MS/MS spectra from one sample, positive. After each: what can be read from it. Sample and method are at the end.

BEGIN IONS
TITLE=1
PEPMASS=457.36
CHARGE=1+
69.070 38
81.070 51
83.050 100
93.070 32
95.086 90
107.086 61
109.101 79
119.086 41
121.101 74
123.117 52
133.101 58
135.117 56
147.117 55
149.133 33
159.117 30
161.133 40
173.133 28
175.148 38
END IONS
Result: Low-mass fragments fit 109.101 C8H13+, 95.086 C7H11+, 83.050 C5H7O+. RT 391 s.

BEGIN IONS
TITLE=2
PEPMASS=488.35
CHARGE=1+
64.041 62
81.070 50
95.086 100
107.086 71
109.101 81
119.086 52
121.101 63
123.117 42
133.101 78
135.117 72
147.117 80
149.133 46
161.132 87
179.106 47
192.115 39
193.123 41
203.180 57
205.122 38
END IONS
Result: Low-mass fragments fit 161.132 C12H17+, 109.101 C8H13+, 95.086 C7H11+. RT 385 s.

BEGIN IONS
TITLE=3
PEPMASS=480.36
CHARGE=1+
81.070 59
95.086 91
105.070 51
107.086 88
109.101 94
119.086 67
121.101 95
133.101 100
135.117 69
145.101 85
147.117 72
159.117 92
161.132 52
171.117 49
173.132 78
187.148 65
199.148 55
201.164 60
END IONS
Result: Low-mass fragments fit 159.117 C12H15+, 109.101 C8H13+, 95.086 C7H11+. RT 387 s.

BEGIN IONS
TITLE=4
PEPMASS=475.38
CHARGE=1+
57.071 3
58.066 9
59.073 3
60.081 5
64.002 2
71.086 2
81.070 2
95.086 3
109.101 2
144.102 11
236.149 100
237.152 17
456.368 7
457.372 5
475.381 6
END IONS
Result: Low-mass fragments fit 144.102 C7H14NO2+, 58.066 C3H8N+. RT 386 s.

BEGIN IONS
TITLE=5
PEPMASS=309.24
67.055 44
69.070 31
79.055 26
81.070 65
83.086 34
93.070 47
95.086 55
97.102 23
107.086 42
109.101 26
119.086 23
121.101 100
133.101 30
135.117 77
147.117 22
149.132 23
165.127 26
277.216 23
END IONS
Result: Low-mass fragments fit 95.086 C7H11+, 93.070 C7H9+, 81.070 C6H9+. RT 393 s.

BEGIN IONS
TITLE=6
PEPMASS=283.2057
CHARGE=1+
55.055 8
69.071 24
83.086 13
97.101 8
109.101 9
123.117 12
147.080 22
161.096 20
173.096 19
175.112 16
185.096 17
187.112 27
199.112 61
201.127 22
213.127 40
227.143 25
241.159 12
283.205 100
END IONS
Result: Low-mass fragments fit 109.101 C8H13+, 83.086 C6H11+, 69.071 C5H9+. RT 384 s.

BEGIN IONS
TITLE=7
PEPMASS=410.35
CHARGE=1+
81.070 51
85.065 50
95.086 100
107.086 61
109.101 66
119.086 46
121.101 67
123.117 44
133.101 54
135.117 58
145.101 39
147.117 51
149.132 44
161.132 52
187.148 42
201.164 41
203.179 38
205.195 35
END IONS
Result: Ion formula C29H45O+; adduct and structure open. What was isolated is the M+1 isotope of that ion. RT 385 s.

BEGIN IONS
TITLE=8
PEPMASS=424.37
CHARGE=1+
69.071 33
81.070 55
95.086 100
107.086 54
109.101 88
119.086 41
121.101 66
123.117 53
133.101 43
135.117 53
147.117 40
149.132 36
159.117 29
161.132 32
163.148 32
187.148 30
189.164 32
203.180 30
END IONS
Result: Low-mass fragments fit 109.101 C8H13+, 95.086 C7H11+, 81.070 C6H9+. RT 387 s.

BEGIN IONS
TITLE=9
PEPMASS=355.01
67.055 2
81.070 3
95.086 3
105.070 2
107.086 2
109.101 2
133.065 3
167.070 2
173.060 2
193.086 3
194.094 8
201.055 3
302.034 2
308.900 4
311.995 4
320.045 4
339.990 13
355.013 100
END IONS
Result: Low-mass fragments fit 105.070 C8H9+, 95.086 C7H11+, 81.070 C6H9+. RT 389 s.

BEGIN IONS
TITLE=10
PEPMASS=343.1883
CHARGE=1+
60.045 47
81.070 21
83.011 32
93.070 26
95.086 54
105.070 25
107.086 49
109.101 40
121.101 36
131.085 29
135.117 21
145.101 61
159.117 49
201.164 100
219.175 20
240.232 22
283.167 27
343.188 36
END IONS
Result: Low-mass fragments fit 159.117 C12H15+, 145.101 C11H13+, 95.086 C7H11+. RT 391 s.

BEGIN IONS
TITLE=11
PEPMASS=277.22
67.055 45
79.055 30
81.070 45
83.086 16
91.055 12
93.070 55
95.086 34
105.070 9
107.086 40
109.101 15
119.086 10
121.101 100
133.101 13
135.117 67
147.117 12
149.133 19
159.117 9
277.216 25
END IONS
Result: Low-mass fragments fit 67.055 C5H7+. RT 393 s.

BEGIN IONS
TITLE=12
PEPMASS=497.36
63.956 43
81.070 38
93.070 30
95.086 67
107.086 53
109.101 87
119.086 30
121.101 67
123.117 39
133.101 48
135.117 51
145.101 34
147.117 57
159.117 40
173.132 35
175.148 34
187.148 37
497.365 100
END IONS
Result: Low-mass fragments fit 109.101 C8H13+, 107.086 C8H11+, 95.086 C7H11+. RT 389 s.

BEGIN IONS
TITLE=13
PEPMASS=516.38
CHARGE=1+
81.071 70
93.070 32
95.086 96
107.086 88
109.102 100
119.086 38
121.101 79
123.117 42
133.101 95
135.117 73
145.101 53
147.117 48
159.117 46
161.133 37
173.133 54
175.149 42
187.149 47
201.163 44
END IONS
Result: Low-mass fragments fit 109.102 C8H13+, 107.086 C8H11+, 95.086 C7H11+. RT 387 s.

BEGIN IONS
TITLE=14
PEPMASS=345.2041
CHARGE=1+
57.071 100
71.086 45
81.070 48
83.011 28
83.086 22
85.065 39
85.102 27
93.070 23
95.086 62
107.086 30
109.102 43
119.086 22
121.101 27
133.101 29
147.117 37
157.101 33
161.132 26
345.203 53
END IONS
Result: Low-mass fragments fit 95.086 C7H11+, 81.070 C6H9+, 71.086 C5H11+. RT 383 s.

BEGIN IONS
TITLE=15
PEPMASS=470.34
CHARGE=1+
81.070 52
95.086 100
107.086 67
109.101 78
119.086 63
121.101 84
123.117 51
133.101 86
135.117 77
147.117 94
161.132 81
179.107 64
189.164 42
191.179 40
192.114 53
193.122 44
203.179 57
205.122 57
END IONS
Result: Low-mass fragments fit 161.132 C12H17+, 109.101 C8H13+, 95.086 C7H11+. RT 385 s.

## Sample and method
Sample origin: Euphorbiaceae
Acquired on: Q-Exactive Plus
Preparation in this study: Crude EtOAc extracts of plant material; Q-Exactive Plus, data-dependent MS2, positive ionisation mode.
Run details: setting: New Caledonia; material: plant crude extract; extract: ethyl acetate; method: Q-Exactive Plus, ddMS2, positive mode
Title: New Caledonian Euphorbiaceae part1
Accession: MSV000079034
